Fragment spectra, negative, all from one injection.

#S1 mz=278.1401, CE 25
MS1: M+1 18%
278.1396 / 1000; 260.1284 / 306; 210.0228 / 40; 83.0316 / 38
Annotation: Precursor loses H2O to 260.1284. Ion C15H20NO4-, likely [M-H]- of C15H21NO4; structure open. Estimated probability 0.85. Retention 0.9 min.
Possible structures for C15H21NO4 [M-H]- (probability): Salcaprozic acid, O=C(O)CCCCCCCNC(=O)c1ccccc1O, p=0.32; something else, p=0.68

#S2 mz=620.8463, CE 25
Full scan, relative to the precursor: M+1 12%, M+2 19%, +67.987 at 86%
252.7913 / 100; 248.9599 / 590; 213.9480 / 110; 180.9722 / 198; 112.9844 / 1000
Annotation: Likely inorganic or metal-containing ion. Estimated probability 0.80. Retention 0.9 min.

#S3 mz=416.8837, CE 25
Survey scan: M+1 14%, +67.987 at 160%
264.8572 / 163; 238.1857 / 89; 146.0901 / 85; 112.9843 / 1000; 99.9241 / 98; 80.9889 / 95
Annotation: Likely inorganic or metal-containing ion. Estimated probability 0.65. Retention 1.0 min.

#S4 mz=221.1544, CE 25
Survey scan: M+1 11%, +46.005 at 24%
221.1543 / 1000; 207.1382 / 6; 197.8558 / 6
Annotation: The ion is C14H21O2-. May be an in-source fragment. Retention 1.0 min.

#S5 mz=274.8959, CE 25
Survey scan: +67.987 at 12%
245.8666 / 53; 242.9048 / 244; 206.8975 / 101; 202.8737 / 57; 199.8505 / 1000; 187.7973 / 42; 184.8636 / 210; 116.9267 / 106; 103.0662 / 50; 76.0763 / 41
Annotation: Likely inorganic or metal-containing ion. Estimated probability 0.80. Retention 1.1 min.

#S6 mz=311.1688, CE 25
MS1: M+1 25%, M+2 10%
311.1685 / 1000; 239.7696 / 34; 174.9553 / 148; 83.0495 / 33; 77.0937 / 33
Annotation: Best ion formula, uncertain: C17H25O5-. The selected precursor is its M+2 isotope peak. Retention 1.1 min.

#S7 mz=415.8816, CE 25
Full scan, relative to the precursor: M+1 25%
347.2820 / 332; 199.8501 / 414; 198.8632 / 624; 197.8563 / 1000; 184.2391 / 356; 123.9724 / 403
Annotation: Likely inorganic or metal-containing ion. Estimated probability 0.80. Retention 1.2 min.

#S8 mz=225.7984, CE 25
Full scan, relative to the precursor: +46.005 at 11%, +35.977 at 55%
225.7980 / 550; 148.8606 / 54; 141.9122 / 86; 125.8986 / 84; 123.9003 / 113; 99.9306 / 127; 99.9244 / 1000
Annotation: Likely inorganic or metal-containing ion. Estimated probability 0.80. Retention 1.2 min.

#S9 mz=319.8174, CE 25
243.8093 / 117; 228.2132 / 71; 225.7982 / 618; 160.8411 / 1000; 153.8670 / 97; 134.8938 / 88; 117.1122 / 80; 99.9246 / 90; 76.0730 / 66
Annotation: Likely inorganic or metal-containing ion. Estimated probability 0.80. Retention 1.2 min.

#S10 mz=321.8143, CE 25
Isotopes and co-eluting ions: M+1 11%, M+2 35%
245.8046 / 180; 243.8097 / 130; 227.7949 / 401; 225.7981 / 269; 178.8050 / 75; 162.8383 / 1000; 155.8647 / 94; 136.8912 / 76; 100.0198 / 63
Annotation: Likely inorganic or metal-containing ion. Estimated probability 0.80. Retention 1.2 min.

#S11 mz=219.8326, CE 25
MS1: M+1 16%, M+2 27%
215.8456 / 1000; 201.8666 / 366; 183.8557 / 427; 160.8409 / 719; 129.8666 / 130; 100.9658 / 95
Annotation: Likely inorganic or metal-containing ion. Estimated probability 0.80. Retention 1.2 min.

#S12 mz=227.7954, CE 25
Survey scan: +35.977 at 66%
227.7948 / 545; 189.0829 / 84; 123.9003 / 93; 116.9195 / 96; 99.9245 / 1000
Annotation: Likely inorganic or metal-containing ion. Estimated probability 0.65. Retention 1.2 min.

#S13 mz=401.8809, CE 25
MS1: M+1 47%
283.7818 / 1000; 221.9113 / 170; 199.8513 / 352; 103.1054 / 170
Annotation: Likely inorganic or metal-containing ion. Estimated probability 0.65. Retention 1.2 min.

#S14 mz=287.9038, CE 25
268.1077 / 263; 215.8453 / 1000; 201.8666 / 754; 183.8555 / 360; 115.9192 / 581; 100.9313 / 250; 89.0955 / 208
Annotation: Likely inorganic or metal-containing ion. Estimated probability 0.80. Retention 1.3 min.

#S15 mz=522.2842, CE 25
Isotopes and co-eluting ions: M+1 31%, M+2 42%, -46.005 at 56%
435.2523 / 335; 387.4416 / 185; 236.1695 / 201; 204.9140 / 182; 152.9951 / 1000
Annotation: Assigned ions: 435.2523 C21H40O7P-, 152.9951 C3H6O5P-. Best ion formula, uncertain: C24H45NO9P-. Likely class: Glycerophospholipids. Estimated probability 0.84. Retention 1.5 min.

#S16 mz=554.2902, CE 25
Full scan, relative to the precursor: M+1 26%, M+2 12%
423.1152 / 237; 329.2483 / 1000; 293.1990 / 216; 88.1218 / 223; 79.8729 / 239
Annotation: Tentative formulas, best first: C28H45NO8P- 0.14. Retention 1.5 min.

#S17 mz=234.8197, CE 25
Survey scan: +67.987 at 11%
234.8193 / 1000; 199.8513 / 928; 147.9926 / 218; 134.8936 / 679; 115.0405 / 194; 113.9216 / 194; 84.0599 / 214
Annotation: Likely inorganic or metal-containing ion. Estimated probability 0.65. Retention 1.6 min.

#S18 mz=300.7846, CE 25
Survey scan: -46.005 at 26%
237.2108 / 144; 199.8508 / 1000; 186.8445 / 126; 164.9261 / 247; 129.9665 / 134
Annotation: Likely inorganic or metal-containing ion. Estimated probability 0.65. Retention 1.6 min.

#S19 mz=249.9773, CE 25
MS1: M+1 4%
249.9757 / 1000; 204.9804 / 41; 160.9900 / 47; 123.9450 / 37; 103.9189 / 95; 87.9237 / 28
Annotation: Likely inorganic or metal-containing ion. Estimated probability 0.80. Retention 1.8 min.

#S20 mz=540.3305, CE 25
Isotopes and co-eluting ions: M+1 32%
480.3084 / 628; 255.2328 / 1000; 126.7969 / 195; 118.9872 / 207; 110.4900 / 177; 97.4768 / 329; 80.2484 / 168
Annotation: Precursor loses C2H4O2 to 480.3084. Fragment formulas: 480.3084 C23H47NO7P-, 255.2328 C16H31O2-. The ion is C25H51NO9P-. Likely class: Glycerophospholipids. Estimated probability 1.00. Retention 1.9 min.

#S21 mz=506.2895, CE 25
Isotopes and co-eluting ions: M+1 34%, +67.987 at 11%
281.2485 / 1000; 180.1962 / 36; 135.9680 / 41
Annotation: Best ion formula, uncertain: C24H45NO8P-. This scan alone may not settle the call. Estimated probability 0.72. Retention 1.9 min.

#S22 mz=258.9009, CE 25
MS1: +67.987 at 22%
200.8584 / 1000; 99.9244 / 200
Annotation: Likely inorganic or metal-containing ion. This scan alone may not settle the call. Estimated probability 0.78. Retention 2.1 min.

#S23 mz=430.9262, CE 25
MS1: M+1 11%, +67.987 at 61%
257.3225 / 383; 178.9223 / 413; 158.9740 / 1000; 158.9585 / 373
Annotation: Likely inorganic or metal-containing ion. Estimated probability 0.65. Retention 2.3 min.

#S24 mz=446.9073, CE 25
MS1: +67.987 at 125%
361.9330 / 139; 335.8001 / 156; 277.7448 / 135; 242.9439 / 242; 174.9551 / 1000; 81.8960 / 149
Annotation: Likely inorganic or metal-containing ion. Estimated probability 0.65. Retention 2.5 min.

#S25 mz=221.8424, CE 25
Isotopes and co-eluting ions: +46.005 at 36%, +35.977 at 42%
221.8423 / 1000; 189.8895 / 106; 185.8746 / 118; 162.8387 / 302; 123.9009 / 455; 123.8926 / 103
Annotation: Likely inorganic or metal-containing ion. Estimated probability 0.65. Retention 2.5 min.

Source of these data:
Organism or sample type: Homo sapiens
Instrument: Thermo Q Exactive Orbitrap
Sample metadata: blank or medium control
Study design: Targeted lipidomics of RCC4 clear cell renal carcinoma cells comparing STBD1 knockdown with control shRNA cells. The study asks how STBD1 affects lipid composition and lipid droplet metabolism. Runs were acquired in positive and negative ion mode, with pooled QC runs.
Sample: genotype: control shRNA (shNC); strain: RCC4; medium: DMEM with 10% fetal bovine serum; material: renal cancer cells; method: negative ion mode; extract: methanol-chloroform lipid extraction
Project: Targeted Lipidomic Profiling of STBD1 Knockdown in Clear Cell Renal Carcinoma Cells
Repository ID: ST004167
